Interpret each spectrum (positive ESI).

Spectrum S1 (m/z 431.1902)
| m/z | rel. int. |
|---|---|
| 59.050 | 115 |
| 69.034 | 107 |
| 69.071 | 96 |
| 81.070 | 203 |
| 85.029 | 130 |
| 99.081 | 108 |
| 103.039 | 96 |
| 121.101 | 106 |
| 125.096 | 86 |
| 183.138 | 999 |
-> Likely formula C20H30O10 ([M+H]+, ion C20H31O10+). Collision energy 27.5.
Annotated peaks: 59.050 = C3H7O+; 69.034 = C4H5O+; 69.071 = C5H9+; 81.070 = C6H9+; 85.029 = C4H5O2+; 99.081 = C6H11O+; 103.039 = C4H7O3+; 121.101 = C9H13+; 125.096 = C8H13O+; 183.138 = C11H19O2+

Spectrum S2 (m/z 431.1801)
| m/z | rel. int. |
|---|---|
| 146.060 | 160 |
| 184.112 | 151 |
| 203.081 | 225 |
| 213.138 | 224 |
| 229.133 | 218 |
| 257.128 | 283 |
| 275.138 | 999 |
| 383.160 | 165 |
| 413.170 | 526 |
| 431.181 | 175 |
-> Likely formula C22H26N2O7 ([M+H]+, ion C22H27N2O7+). Collision energy 27.5.
Annotated peaks: 146.060 = C9H8NO+; 184.112 = C13H14N+; 203.081 = C11H11N2O2+; 213.138 = C14H17N2+; 257.128 = C15H17N2O2+; 275.138 = C15H19N2O3+; 383.160 = C21H23N2O5+ (CH4O2 lost); 413.170 = C22H25N2O6+ (H2O lost); 431.181 = C22H27N2O7+ (precursor)

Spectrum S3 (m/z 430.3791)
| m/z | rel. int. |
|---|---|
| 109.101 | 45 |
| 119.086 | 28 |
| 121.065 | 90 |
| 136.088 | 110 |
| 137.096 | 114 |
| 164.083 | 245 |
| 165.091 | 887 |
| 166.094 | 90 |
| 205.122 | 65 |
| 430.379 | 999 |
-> Fragments with one fitting formula: 137.096 C9H13O+, 121.065 C8H9O+, 109.101 C8H13+. No formula scored well. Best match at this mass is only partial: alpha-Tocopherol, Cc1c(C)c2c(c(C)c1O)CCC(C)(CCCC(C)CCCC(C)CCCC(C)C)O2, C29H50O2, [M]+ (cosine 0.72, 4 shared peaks). Collision energy 27.5.

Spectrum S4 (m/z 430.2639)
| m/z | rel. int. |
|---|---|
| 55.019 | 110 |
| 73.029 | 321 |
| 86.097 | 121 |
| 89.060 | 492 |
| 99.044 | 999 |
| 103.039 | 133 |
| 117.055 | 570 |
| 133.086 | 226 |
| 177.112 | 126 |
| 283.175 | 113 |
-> Likely formula C18H36O10 ([M+NH4]+, ion C18H40NO10+). Collision energy 27.5.
Annotated peaks: 55.019 = C3H3O+; 73.029 = C3H5O2+; 89.060 = C4H9O2+; 99.044 = C5H7O2+; 103.039 = C4H7O3+; 117.055 = C5H9O3+; 133.086 = C6H13O3+; 177.112 = C8H17O4+; 283.175 = C12H27O7+

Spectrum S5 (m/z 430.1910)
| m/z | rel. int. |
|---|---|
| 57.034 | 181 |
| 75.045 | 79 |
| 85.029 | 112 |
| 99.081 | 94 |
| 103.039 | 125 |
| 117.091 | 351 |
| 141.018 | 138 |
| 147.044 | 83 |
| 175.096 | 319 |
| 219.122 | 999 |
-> Best ion formula, uncertain: C16H32NO12+. Collision energy 27.5.
Annotated peaks: 57.034 = C3H5O+; 75.045 = C3H7O2+; 85.029 = C4H5O2+; 99.081 = C6H11O+; 103.039 = C4H7O3+; 117.091 = C6H13O2+; 141.018 = C6H5O4+; 147.044 = C9H7O2+; 175.096 = C8H15O4+; 219.122 = C10H19O5+

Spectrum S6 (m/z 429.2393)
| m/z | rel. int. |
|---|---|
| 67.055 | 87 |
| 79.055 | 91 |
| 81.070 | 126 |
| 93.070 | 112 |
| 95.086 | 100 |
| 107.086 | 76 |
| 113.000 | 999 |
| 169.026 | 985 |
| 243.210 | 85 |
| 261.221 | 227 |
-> Candidate ion formulas, none certain: C22H38O6P+ (score 0.63, explains 97%). If right, neutral C22H37O6P, [M+H]+. Assuming C22H38O6P+: assigned ions: 261.221 C18H29O+, 243.210 C18H27+, 169.026 C4H10O5P+, 113.000 CH6O4P+, 107.086 C8H11+, 95.086 C7H11+, 93.070 C7H9+, 81.070 C6H9+, 79.055 C6H7+, 67.055 C5H7+. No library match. Collision energy 27.5.

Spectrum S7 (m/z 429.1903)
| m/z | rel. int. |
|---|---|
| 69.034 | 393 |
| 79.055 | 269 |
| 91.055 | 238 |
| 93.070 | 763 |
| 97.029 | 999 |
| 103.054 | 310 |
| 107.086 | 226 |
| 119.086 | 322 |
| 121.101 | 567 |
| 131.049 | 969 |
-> Best ion formula, uncertain: C24H29O7+. Collision energy 27.5.
Annotated peaks: 69.034 = C4H5O+; 79.055 = C6H7+; 91.055 = C7H7+; 93.070 = C7H9+; 97.029 = C5H5O2+; 103.054 = C8H7+; 107.086 = C8H11+; 119.086 = C9H11+; 121.101 = C9H13+; 131.049 = C9H7O+

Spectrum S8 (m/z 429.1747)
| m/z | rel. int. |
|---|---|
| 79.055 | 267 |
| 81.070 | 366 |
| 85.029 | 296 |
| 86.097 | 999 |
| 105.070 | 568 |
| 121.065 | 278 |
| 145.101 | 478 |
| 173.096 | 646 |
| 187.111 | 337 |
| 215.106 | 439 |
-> Losses from the precursor: C12H20O10 to 105.070. Fragments with one fitting formula: 145.101 C11H13+, 121.065 C8H9O+, 105.070 C8H9+, 86.097 C5H12N+, 85.029 C4H5O2+, 81.070 C6H9+, 79.055 C6H7+. Possible markers: 86.097 (leucine or isoleucine immonium). No formula scored well. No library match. Collision energy 27.5.

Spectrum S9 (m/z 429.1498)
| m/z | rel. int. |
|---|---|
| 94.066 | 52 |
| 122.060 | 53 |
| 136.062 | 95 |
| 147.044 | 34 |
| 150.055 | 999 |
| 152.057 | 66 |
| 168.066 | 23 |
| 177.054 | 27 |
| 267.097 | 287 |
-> Losses from the precursor: C6H10O5 to 267.097. Fragments with one fitting formula: 136.062 C5H6N5+, 122.060 C7H8NO+, 94.066 C6H8N+. No formula scored well. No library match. Collision energy 27.5.

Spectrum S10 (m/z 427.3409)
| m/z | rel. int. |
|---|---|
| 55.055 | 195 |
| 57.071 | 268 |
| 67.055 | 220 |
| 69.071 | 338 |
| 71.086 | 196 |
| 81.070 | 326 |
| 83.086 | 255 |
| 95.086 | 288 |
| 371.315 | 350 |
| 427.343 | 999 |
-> Best ion formula, uncertain: C25H47O5+. Collision energy 27.5.
Annotated peaks: 55.055 = C4H7+; 57.071 = C4H9+; 67.055 = C5H7+; 69.071 = C5H9+; 71.086 = C5H11+; 81.070 = C6H9+; 83.086 = C6H11+; 95.086 = C7H11+; 371.315 = C22H43O4+ (C3H4O lost); 427.343 = C25H47O5+ (precursor)

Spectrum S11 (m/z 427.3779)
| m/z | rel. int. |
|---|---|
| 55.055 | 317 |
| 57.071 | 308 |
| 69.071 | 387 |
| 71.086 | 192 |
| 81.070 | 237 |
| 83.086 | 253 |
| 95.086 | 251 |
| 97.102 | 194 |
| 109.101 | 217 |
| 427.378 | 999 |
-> Tentatively the lipid MG 23:0;O (C26H52O5, [M+H-H2O]+). Collision energy 27.5.
Annotated peaks: 55.055 = C4H7+; 57.071 = C4H9+; 69.071 = C5H9+; 71.086 = C5H11+; 81.070 = C6H9+; 83.086 = C6H11+; 95.086 = C7H11+; 97.102 = C7H13+; 109.101 = C8H13+; 427.378 = C26H51O4+ (precursor)

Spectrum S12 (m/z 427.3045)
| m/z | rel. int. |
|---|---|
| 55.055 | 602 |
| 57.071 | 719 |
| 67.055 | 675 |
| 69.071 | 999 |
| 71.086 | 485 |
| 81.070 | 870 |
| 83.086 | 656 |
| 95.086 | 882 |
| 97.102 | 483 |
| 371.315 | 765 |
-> Best ion formula, uncertain: C24H43O6+. Collision energy 27.5.
Annotated peaks: 55.055 = C4H7+; 57.071 = C4H9+; 67.055 = C5H7+; 69.071 = C5H9+; 71.086 = C5H11+; 81.070 = C6H9+; 83.086 = C6H11+; 95.086 = C7H11+; 97.102 = C7H13+; 371.315 = C22H43O4+ (C2O2 lost)

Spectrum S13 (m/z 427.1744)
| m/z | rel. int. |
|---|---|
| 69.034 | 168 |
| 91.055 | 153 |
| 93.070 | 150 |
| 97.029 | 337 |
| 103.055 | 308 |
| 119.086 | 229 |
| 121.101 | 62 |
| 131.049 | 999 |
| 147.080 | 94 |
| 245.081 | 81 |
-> Likely formula C24H26O7 ([M+H]+, ion C24H27O7+). Collision energy 27.5.
Possible structures for C24H26O7 [M+H]+ (probability): CC1CC(O)C2=C(COC(=O)C=Cc3ccccc3)C(=O)OC2=CC2(C)CCC1(O)O2, p=19%; CC1=C(C(OC(=O)C=Cc2ccccc2)C2(C)C(=CO)C(=O)CCC2C)C(O)OC1=O, p=10%; CC1CCC(=O)C2C(O)C3(C(=O)OC4OC43C)C(OC(=O)C=Cc3ccccc3)C12C, p=7%; something else, p=64%
Annotated peaks: 69.034 = C4H5O+; 91.055 = C7H7+; 93.070 = C7H9+; 97.029 = C5H5O2+; 103.055 = C8H7+; 119.086 = C9H11+; 121.101 = C9H13+; 131.049 = C9H7O+; 147.080 = C10H11O+; 245.081 = C14H13O4+

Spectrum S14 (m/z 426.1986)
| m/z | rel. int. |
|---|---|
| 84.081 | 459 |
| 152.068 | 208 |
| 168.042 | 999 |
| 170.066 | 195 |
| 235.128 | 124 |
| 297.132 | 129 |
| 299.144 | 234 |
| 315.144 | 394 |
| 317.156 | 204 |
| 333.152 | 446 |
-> Fragments with one fitting formula: 84.081 C5H10N+. Possible markers: 84.081 (lysine or pipecolate immonium). No formula scored well. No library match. Collision energy 27.5.

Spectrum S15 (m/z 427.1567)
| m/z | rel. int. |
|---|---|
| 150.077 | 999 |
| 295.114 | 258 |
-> [M+H]+ of C16H22N6O8; best candidate, uncertain: CC(O)C(NC(=O)N(C)c1ncnc2c1ncn2C1OC(CO)C(O)C1O)C(=O)O. Class: Purine nucleosides. Collision energy 27.5.
Possible structures for C16H22N6O8 [M+H]+ (probability): CC(O)C(NC(=O)N(C)c1ncnc2c1ncn2C1OC(CO)C(O)C1O)C(=O)O, p=51%; CN(C(=O)NC1OCC(O)C1O)c1ncnc2c1ncn2C1OC(CO)C(O)C1O, p=3%; something else, p=46%

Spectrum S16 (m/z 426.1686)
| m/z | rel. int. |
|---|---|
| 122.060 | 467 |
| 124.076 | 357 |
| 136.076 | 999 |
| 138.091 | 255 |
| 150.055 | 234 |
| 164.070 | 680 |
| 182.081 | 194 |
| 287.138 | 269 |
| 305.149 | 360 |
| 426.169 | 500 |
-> Best ion formula, uncertain: C19H28N3O6S+. Collision energy 27.5.
Annotated peaks: 122.060 = C7H8NO+; 124.076 = C7H10NO+; 136.076 = C8H10NO+; 138.091 = C8H12NO+; 150.055 = C8H8NO2+; 164.070 = C9H10NO2+; 182.081 = C9H12NO3+; 287.138 = C16H19N2O3+; 305.149 = C16H21N2O4+; 426.169 = C19H28N3O6S+ (precursor)

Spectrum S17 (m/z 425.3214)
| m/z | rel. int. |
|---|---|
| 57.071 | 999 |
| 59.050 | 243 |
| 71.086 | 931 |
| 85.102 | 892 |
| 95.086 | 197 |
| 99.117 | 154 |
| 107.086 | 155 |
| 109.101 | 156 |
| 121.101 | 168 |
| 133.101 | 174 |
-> Fragments with one fitting formula: 133.101 C10H13+, 121.101 C9H13+, 109.101 C8H13+, 107.086 C8H11+, 99.117 C7H15+, 95.086 C7H11+, 85.102 C6H13+, 71.086 C5H11+. No formula scored well. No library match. Collision energy 27.5.

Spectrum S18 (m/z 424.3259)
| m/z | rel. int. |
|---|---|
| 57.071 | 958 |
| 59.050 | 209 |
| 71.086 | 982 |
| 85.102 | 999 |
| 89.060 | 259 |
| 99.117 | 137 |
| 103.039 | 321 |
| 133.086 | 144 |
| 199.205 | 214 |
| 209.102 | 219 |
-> Likely formula C21H42O7 ([M+NH4]+, ion C21H46NO7+). Collision energy 27.5.
Possible structures for C21H42O7 [M+NH4]+ (probability): CCCCCCCCCCCOCCOCCOCCOCCOCC(=O)O, p=24%; something else, p=76%
Annotated peaks: 57.071 = C4H9+; 59.050 = C3H7O+; 71.086 = C5H11+; 85.102 = C6H13+; 89.060 = C4H9O2+; 99.117 = C7H15+; 103.039 = C4H7O3+; 133.086 = C6H13O3+; 199.205 = C13H27O+; 209.102 = C8H17O6+

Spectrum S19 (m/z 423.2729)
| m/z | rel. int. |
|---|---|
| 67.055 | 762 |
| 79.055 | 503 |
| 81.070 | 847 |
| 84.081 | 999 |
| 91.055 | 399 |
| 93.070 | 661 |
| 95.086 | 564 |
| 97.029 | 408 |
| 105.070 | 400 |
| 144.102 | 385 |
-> Fragments with one fitting formula: 105.070 C8H9+, 97.029 C5H5O2+, 95.086 C7H11+, 93.070 C7H9+, 91.055 C7H7+, 84.081 C5H10N+, 81.070 C6H9+, 79.055 C6H7+, 67.055 C5H7+. Possible markers: 91.055 (benzyl or tropylium), 84.081 (lysine or pipecolate immonium). No formula scored well. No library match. Collision energy 27.5.

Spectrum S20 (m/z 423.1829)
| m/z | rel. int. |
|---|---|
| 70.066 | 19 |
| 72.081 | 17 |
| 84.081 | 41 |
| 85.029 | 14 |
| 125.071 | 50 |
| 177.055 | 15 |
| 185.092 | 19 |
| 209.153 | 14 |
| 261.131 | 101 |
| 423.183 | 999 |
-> Losses from the precursor: C6H10O5 to 261.131. Fragments with one fitting formula: 125.071 C6H9N2O+, 85.029 C4H5O2+, 84.081 C5H10N+, 72.081 C4H10N+, 70.066 C4H8N+. Possible markers: 84.081 (lysine or pipecolate immonium), 70.066 (proline immonium). No formula scored well. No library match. Collision energy 27.5.

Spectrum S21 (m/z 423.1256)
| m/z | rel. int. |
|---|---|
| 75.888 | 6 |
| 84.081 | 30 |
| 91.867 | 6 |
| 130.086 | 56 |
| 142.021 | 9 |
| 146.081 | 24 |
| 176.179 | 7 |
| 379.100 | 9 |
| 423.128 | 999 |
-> Fragments with one fitting formula: 146.081 C6H12NO3+, 130.086 C6H12NO2+, 84.081 C5H10N+. Possible markers: 84.081 (lysine or pipecolate immonium). No formula scored well. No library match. Collision energy 27.5.

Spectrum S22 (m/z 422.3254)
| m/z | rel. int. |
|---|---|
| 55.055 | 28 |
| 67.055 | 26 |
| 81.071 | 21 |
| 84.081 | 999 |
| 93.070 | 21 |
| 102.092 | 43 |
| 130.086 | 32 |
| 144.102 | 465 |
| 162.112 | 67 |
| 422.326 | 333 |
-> Best ion formula, uncertain: C25H44NO4+. Collision energy 27.5.
Annotated peaks: 84.081 = C5H10N+; 102.092 = C5H12NO+; 144.102 = C7H14NO2+; 162.112 = C7H16NO3+; 422.326 = C25H44NO4+ (precursor)

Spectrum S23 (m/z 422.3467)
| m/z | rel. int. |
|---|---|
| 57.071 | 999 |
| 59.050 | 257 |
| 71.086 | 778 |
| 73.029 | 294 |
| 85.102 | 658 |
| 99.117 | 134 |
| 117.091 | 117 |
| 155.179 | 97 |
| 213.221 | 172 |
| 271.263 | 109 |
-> Likely formula C22H44O6 ([M+NH4]+, ion C22H48NO6+). Collision energy 27.5.
Annotated peaks: 57.071 = C4H9+; 59.050 = C3H7O+; 71.086 = C5H11+; 73.029 = C3H5O2+; 85.102 = C6H13+; 99.117 = C7H15+; 117.091 = C6H13O2+; 155.179 = C11H23+; 213.221 = C14H29O+; 271.263 = C17H35O2+

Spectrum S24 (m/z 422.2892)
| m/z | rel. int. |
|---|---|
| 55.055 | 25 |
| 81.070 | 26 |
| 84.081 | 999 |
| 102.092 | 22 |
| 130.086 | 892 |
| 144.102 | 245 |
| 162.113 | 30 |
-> Best ion formula, uncertain: C24H40NO5+. Collision energy 27.5.
Annotated peaks: 84.081 = C5H10N+; 130.086 = C6H12NO2+; 144.102 = C7H14NO2+

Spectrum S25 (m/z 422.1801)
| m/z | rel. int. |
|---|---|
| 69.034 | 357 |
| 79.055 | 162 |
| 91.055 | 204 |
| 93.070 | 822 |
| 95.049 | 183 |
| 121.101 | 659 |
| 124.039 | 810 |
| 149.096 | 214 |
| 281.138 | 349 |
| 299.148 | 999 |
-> Candidate ion formulas, none certain: C21H28NO8+ (score 0.82, explains 96%). Assuming C21H28NO8+: assigned ions: 299.148 C15H23O6+, 281.138 C15H21O5+, 149.096 C10H13O+, 121.101 C9H13+, 95.049 C6H7O+, 93.070 C7H9+, 91.055 C7H7+, 79.055 C6H7+, 69.034 C4H5O+. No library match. Collision energy 27.5.

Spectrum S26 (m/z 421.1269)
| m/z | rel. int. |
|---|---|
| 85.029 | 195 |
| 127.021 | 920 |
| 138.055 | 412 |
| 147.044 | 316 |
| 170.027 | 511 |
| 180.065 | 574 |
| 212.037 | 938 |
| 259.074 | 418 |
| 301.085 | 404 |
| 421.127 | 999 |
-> Losses from the precursor: C6H10O5 to 259.074. Candidate ion formulas, none certain: C16H25N2O9S+ (score 0.87, explains 97%). If right, neutral C16H24N2O9S, [M+H]+. Assuming C16H25N2O9S+: main product ions: 301.085 C12H17N2O5S+, 259.074 C10H15N2O4S+, 212.037 C9H10NO3S+, 180.065 C9H10NO3+, 170.027 C7H8NO2S+, 147.044 C9H7O2+, 138.055 C7H8NO2+, 127.021 C6H7OS+, 85.029 C4H5O2+. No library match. Collision energy 27.5.

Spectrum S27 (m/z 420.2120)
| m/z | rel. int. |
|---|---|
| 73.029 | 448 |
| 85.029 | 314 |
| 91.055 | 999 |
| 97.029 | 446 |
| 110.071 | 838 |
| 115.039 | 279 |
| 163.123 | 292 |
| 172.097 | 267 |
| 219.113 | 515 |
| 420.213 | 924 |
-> Candidate ion formulas, none certain: C21H30N3O6+ (score 0.57, explains 96%). If right, neutral C21H29N3O6, [M+H]+. Assuming C21H30N3O6+: main product ions: 219.113 C12H15N2O2+, 172.097 C8H14NO3+, 163.123 C10H15N2+, 115.039 C5H7O3+, 110.071 C5H8N3+, 97.029 C5H5O2+, 91.055 C7H7+, 85.029 C4H5O2+, 73.029 C3H5O2+. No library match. Collision energy 27.5.

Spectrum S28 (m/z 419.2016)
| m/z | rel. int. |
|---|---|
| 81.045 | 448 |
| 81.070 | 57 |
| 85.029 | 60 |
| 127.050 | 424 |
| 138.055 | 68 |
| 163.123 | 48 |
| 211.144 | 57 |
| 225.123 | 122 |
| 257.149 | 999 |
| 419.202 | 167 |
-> Likely formula C18H30N2O9 ([M+H]+, ion C18H31N2O9+). Collision energy 27.5.
Annotated peaks: 81.045 = C4H5N2+; 81.070 = C6H9+; 85.029 = C4H5O2+; 127.050 = C5H7N2O2+; 138.055 = C7H8NO2+; 163.123 = C10H15N2+; 211.144 = C11H19N2O2+; 225.123 = C11H17N2O3+; 257.149 = C12H21N2O4+; 419.202 = C18H31N2O9+ (precursor)

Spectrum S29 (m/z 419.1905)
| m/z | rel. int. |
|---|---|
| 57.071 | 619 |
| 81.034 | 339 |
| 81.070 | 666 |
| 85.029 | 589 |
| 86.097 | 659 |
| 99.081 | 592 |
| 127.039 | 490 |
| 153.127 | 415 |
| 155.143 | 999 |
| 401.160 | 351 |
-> Fragments with one fitting formula: 127.039 C6H7O3+, 99.081 C6H11O+, 86.097 C5H12N+, 85.029 C4H5O2+, 81.070 C6H9+, 81.034 C5H5O+. Possible markers: 86.097 (leucine or isoleucine immonium). No formula scored well. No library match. Collision energy 27.5.

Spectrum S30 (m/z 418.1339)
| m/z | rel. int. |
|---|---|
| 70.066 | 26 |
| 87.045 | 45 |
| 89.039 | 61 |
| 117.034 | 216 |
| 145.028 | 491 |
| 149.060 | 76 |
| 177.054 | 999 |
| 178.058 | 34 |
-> Tentatively COc1cc(C=CC(=O)OC(C(=O)O)C(O)C(OC)C(O)C(=O)O)ccc1O or a related isomer (C17H20O11, [M+NH4]+). Collision energy 27.5.
Annotated peaks: 87.045 = C4H7O2+; 89.039 = C7H5+; 117.034 = C8H5O+; 145.028 = C9H5O2+; 149.060 = C9H9O2+; 177.054 = C10H9O3+

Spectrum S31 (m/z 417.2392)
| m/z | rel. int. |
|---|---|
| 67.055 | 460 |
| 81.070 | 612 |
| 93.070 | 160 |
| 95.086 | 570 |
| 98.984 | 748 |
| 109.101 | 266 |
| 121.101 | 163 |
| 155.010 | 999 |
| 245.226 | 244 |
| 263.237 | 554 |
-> Best ion formula, uncertain: C21H38O6P+. Collision energy 27.5.
Possible structures for C21H37O6P [M+H]+ (probability): CPA(18:2(9Z,12Z)/0:0), CCCCCC=CCC=CCCCCCCCC(=O)OCC1COP(=O)(O)O1, p=43%; something else, p=57%
Annotated peaks: 67.055 = C5H7+; 81.070 = C6H9+; 93.070 = C7H9+; 95.086 = C7H11+; 98.984 = H4O4P+; 109.101 = C8H13+; 121.101 = C9H13+; 155.010 = C3H8O5P+; 245.226 = C18H29+; 263.237 = C18H31O+

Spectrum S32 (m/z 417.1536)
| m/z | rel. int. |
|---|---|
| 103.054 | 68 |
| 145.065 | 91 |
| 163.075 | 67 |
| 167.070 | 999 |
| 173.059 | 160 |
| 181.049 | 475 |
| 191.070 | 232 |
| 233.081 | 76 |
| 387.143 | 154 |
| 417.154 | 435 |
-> [M+H-H2O]+ of C22H26O9; best candidate, uncertain: Ciwujiatone, COc1cc(C(=O)C2COC(c3cc(OC)c(O)c(OC)c3)C2CO)cc(OC)c1O. Class: Furanoid lignans. Collision energy 27.5.
Possible structures for C22H26O9 [M+H-H2O]+ (probability): Ciwujiatone, COc1cc(C(=O)C2COC(c3cc(OC)c(O)c(OC)c3)C2CO)cc(OC)c1O, p=57%; COc1cc(C2OCC3C2COC3(O)c2cc(OC)c(O)c(OC)c2)cc(OC)c1O (in silico), p=3%; something else, p=40%
Annotated peaks: 103.054 = C8H7+; 145.065 = C10H9O+; 163.075 = C10H11O2+; 167.070 = C9H11O3+; 173.059 = C11H9O2+; 181.049 = C9H9O4+; 191.070 = C11H11O3+; 233.081 = C13H13O4+; 387.143 = C21H23O7+ (CH2O lost); 417.154 = C22H25O8+ (precursor)

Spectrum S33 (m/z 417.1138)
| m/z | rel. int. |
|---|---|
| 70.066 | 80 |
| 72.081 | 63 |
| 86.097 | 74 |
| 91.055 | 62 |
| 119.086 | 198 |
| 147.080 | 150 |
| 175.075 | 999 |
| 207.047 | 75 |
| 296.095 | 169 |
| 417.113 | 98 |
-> Fragments with one fitting formula: 119.086 C9H11+, 91.055 C7H7+, 86.097 C5H12N+, 72.081 C4H10N+, 70.066 C4H8N+. Candidate ion formulas, none certain: C17H25N2O6S2+ (score 0.35, explains 97%); C20H22ClN4O2S+ (score 0.29, explains 91%). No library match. Collision energy 27.5.

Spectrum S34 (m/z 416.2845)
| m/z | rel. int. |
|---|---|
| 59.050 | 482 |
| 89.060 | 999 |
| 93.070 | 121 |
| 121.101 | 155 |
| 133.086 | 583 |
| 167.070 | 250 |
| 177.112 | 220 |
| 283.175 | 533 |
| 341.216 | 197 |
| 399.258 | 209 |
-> Best ion formula, uncertain: C18H42NO9+. Collision energy 27.5.
Annotated peaks: 59.050 = C3H7O+; 89.060 = C4H9O2+; 93.070 = C7H9+; 121.101 = C9H13+; 133.086 = C6H13O3+; 167.070 = C9H11O3+; 177.112 = C8H17O4+; 283.175 = C12H27O7+; 341.216 = C15H33O8+ (C3H9NO lost); 399.258 = C18H39O9+ (NH3 lost)

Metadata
Study organism: Pithecellobium dulce
Mass spectrometer: Q Exactive
Project: Reference metabolome of Pithecellobium dulce, several tissues, redundant spectra removed
